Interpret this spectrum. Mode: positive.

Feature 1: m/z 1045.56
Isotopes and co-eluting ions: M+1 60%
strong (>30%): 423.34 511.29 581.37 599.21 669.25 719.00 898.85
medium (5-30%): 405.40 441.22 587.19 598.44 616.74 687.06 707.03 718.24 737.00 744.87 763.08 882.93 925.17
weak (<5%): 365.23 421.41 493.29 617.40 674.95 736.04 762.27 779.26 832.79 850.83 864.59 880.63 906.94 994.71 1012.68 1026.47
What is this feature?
Tentative composition C52H85O21+. The call may need more than this one scan. tR 1980 s. Energy setting: 35.

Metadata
Listed for the study as a whole: Medicago truncatula, blank sample
MS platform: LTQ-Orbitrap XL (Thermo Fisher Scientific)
This injection: treatment: 34S-labeled; tissue: shoot; organism: Medicago truncatula; cultivar: Jemalong A17
Data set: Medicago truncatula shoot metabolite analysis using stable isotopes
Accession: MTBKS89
